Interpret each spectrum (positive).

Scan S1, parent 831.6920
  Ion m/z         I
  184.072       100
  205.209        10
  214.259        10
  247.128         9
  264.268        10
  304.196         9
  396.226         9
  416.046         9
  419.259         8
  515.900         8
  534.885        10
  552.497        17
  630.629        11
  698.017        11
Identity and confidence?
A weak lead: SM 42:0;O4, C47H97N2O8P, [M+H-H2O]+. A better scan would help confirm this. Estimated probability 0.68. tR 5.9 min.
Fragment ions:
  184.072: C5H15NO4P+
  264.268: C18H34N+
  552.497: C34H66NO4+

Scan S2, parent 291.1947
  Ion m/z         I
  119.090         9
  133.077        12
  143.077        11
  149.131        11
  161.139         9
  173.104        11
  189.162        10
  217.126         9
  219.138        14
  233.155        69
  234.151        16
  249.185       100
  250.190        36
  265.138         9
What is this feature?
Ion formula C18H27O3+; adduct and structure open. A better scan would help confirm this. tR 6.0 min.

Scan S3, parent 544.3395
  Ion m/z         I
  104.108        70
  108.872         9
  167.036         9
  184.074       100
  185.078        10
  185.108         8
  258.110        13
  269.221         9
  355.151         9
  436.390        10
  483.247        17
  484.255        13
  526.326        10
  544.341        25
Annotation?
C28H51NO7P+; most likely C28H50NO7P as [M+H]+. No structure assigned. Estimated probability 0.80. tR 6.1 min.
Fragment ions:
  184.074: C5H15NO4P+
  258.110: C8H21NO6P+
  484.255: C25H41O7P+•
  526.326: C28H49NO6P+ loss of H2O
  544.341: precursor

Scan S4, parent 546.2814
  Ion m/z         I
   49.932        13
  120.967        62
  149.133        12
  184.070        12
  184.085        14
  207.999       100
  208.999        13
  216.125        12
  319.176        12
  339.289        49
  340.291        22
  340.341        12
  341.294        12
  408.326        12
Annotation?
Probably LPS 18:1, C24H46NO9P, as [M+Na]+. Estimated probability 0.74. tR 6.2 min.
Fragment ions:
  207.999: C3H8NNaO6P+
  208.999: C9H6O4P+
  339.289: C21H39O3+

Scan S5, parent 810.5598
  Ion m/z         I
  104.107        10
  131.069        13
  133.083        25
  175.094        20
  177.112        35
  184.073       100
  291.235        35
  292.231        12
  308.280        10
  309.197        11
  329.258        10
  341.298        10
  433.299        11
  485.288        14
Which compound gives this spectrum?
Tentative composition C45H81NO9P+. tR 6.6 min.
Fragment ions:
  104.107: C5H14NO+
  131.069: C6H11O3+
  184.073: C5H15NO4P+
  485.288: C22H46O9P+

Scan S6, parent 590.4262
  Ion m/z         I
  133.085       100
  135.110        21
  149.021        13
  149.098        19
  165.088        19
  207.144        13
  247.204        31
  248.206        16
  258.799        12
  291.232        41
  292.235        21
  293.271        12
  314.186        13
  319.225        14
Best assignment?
[M+NH4]+ of C31H56O9; best candidate, uncertain: CCCCCCCCCc1ccc(OCCOCCOCCOCCOCCOCCOCCOCCO)cc1. Estimated probability 0.51. tR 6.7 min.
Fragment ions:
  247.204: C17H27O+
  291.232: C19H31O2+
  314.186: C20H26O3+•
  319.225: C20H31O3+
Possible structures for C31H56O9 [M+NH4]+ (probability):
  CCCCCCCCCc1ccc(OCCOCCOCCOCCOCCOCCOCCOCCO)cc1 51%
  CC(C)CCCCCCc1cccc(OCCOCCOCCOCCOCCOCCOCCOCCO)c1 4%
  CCCCCCC(C)(C)c1ccc(OCCOCCOCCOCCOCCOCCOCCOCCO)cc1 3%
  CCCCCCCCCc1ccccc1OCCOCCOCCOCCOCCOCCOCCOCCO 3%
  not listed 39%

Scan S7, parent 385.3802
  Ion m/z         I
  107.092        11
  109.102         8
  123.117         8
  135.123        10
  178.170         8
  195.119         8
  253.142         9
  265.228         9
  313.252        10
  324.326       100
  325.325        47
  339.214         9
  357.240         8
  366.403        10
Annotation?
By mass alone: 123.117 C9H15+. tR 6.9 min.

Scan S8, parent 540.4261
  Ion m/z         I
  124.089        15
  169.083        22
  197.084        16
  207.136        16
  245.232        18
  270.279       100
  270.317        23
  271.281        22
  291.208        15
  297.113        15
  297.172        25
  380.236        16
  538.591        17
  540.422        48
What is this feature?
Tentative composition C31H58NO6+. A better scan would help confirm this. tR 7.3 min.

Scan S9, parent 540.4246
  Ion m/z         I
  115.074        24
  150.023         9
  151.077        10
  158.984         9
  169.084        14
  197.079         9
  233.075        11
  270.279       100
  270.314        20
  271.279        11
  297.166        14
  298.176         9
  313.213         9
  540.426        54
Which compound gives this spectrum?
Tentative composition C31H58NO6+. A better scan would help confirm this. Estimated probability 0.77. tR 7.3 min.
Fragment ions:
  115.074: C6H11O2+
  270.279: C17H36NO+
  270.314: C18H40N+
  540.426: precursor

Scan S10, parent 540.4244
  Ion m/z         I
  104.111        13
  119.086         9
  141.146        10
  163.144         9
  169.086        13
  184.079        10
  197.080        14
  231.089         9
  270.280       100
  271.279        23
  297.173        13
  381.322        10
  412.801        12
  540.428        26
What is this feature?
Tentative composition C31H58NO6+. A better scan would help confirm this. Estimated probability 0.77. tR 7.3 min.
Fragment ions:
  119.086: C9H11+
  169.086: C9H13O3+
  197.080: C10H13O4+
  270.280: C17H36NO+
  540.428: precursor

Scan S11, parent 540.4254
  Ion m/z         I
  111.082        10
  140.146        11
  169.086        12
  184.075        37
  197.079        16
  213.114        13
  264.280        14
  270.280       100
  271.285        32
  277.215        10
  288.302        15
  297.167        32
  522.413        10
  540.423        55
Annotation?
Neutral losses: H2O to 522.413. tR 7.3 min.

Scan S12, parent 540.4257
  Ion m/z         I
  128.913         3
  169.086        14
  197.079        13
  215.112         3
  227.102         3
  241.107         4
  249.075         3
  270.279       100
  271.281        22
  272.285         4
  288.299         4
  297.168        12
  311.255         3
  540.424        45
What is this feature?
Tentative composition C31H58NO6+. A better scan would help confirm this. Estimated probability 0.75. tR 7.5 min.
Fragment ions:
  169.086: C9H13O3+
  270.279: C17H36NO+
  297.168: C16H25O5+
  540.424: precursor

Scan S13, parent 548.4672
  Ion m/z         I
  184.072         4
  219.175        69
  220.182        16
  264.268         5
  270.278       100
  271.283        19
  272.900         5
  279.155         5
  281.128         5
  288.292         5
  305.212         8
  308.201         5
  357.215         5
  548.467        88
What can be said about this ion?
Tentative composition C34H62NO4+. A better scan would help confirm this. Estimated probability 0.73. tR 7.5 min.
Fragment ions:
  219.175: C15H23O+
  220.182: C15H24O+•
  264.268: C18H34N+
  270.278: C17H36NO+
  305.212: C19H29O3+
  548.467: precursor

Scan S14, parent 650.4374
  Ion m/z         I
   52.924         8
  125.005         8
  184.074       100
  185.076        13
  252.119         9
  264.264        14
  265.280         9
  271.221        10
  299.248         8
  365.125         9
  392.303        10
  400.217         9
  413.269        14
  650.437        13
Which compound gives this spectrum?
C33H65NO9P+; most likely C33H64NO9P as [M+H]+. No structure assigned. Likely class: Glycerophospholipids. Estimated probability 0.74. tR 7.5 min.
Fragment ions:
  184.074: C5H15NO4P+
  413.269: C22H40NO4P+•
  650.437: precursor

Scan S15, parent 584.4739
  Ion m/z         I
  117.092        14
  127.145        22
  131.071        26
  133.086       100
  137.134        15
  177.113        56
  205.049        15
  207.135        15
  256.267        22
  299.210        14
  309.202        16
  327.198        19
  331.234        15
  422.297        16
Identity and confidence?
C30H66NO9+; most likely C30H62O9 as [M+NH4]+. No structure assigned. tR 7.7 min.

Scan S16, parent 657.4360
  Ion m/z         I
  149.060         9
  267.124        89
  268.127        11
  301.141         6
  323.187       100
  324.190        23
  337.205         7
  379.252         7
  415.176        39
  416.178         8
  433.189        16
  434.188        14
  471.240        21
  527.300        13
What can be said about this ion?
[M+H]+ of C39H60O8; a weak lead is CC(C)(C)c1cc(CCC(=O)OCC(CO)(CO)COC(=O)CCc2cc(C(C)(C)C)c(O)c(C(C)(C)C)c2)cc(C(C)(C)C)c1O or something close to it. Estimated probability 0.51. tR 7.8 min.
Fragment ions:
  149.060: C9H9O2+
  267.124: C14H19O5+
  301.141: C18H21O4+
  323.187: C18H27O5+
  415.176: C23H27O7+
  471.240: C27H35O7+ loss of C12H26O
  527.300: C31H43O7+ loss of C8H18O
Possible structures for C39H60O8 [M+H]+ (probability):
  CC(C)(C)c1cc(CCC(=O)OCC(CO)(CO)COC(=O)CCc2cc(C(C)(C)C)c(O)c(C(C)(C)C)c2)cc(C(C)(C)C)c1O 36%
  CC(C)(C)c1cc(CCC(=O)OCC(C)(COC(=O)CCc2cc(C(C)(C)C)c(O)c(C(C)(C)C)c2)C(O)O)cc(C(C)(C)C)c1O 7%
  not listed 57%

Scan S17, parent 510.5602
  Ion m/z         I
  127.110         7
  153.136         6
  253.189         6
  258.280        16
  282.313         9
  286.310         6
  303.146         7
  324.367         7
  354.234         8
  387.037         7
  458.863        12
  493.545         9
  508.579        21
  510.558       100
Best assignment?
Tentative composition C34H72NO+. A better scan would help confirm this. tR 8.5 min.

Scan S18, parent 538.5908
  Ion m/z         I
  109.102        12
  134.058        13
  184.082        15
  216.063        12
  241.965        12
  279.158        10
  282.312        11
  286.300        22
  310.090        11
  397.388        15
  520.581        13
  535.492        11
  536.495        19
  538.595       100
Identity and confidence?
Tentative composition C36H76NO+. A better scan would help confirm this. tR 8.8 min.

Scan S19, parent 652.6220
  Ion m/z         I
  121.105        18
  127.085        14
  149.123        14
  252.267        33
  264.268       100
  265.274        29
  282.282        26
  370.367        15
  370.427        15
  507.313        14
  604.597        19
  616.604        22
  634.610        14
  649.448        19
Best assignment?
Probably Cer 41:1;O3, C41H81NO4, as [M+H]+. tR 9.5 min.

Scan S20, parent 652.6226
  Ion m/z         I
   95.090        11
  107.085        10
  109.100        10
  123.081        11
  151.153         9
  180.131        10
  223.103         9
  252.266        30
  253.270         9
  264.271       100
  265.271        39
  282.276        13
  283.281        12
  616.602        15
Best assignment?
Tentative composition C41H82NO4+. A better scan would help confirm this. tR 9.5 min.

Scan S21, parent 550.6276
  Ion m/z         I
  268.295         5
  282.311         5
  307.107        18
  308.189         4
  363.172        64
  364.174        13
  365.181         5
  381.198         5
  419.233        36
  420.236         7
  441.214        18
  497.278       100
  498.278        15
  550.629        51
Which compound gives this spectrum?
Tentative composition C38H80N+. Much of the strong signal is not assigned to this ion. tR 9.7 min.

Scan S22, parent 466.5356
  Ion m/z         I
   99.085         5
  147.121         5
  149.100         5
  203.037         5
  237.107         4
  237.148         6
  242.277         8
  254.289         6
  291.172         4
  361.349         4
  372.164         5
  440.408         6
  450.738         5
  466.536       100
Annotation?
Tentative composition C32H68N+. tR 10.2 min.

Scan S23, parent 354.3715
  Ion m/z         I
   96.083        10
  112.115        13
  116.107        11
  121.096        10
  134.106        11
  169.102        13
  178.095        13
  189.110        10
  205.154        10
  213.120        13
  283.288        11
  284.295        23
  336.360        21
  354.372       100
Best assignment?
Ion formula C23H48NO+; adduct and structure open. A better scan would help confirm this. tR 10.4 min.

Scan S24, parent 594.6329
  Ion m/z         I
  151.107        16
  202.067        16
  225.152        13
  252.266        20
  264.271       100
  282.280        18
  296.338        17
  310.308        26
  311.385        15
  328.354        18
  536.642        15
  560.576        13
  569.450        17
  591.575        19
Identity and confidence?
By mass alone: 151.107 C5H15N2O3+. tR 10.6 min.

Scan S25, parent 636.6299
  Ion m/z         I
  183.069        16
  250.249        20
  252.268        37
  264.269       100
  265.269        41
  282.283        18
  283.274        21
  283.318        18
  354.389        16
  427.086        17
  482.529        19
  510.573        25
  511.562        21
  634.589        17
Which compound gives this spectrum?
Probably Cer 41:1;O2, C41H81NO3, as [M+H]+. Much of the strong signal is not assigned to this ion. tR 12.0 min.

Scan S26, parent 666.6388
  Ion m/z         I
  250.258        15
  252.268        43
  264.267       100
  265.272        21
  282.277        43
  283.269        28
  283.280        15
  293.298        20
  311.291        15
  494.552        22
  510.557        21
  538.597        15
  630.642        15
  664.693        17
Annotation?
C42H84NO4+; most likely C42H83NO4 as [M+H]+. No structure assigned. tR 12.0 min.

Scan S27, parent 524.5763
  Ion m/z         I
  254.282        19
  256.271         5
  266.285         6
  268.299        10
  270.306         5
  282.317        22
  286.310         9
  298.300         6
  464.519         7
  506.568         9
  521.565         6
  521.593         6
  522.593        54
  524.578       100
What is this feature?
Tentative composition C35H74NO+. Estimated probability 0.58. tR 12.1 min.
Fragment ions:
  254.282: C17H36N+
  266.285: C18H36N+
  268.299: C18H38N+
  282.317: C19H40N+
  286.310: C18H40NO+
  464.519: C32H66N+ loss of C3H8O
  506.568: C35H72N+ loss of H2O
  524.578: precursor
Possible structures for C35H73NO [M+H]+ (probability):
  N-heptadecyl-N-octadecylhydroxylamine, CCCCCCCCCCCCCCCCCCN(O)CCCCCCCCCCCCCCCCC 14%
  not listed 86%

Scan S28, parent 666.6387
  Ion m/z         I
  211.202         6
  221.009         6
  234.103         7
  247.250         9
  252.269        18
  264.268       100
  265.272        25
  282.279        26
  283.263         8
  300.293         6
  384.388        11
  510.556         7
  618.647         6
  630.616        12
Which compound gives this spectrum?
C42H84NO4+; most likely C42H83NO4 as [M+H]+. No structure assigned. Estimated probability 0.91. tR 12.1 min.
Fragment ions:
  252.269: C17H34N+
  264.268: C18H34N+
  282.279: C18H36NO+
  283.263: C18H35O2+
  630.616: C42H80NO2+ loss of 2 H2O

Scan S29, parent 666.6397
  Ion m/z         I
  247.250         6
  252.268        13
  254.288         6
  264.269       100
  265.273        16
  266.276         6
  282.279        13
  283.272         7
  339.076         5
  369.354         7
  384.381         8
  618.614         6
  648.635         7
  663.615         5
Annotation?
Probably Cer 42:1;O3, C42H83NO4, as [M+H]+. Estimated probability 0.74. tR 12.1 min.
Fragment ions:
  252.268: C17H34N+
  264.269: C18H34N+
  282.279: C18H36NO+
  384.381: C24H50NO2+
  618.614: C41H80NO2+ loss of CH4O2

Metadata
Study organism: Pseudomonas aeruginosa group
MS platform: maXis
Study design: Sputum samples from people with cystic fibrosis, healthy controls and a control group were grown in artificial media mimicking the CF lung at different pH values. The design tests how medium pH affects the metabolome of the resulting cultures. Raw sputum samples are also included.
Health: cystic fibrosis
Setting: pH 7
Material: sputum culture in artificial CF medium
Project: WinCF pH Experiments
Keywords: cystic fibrosis
Accession: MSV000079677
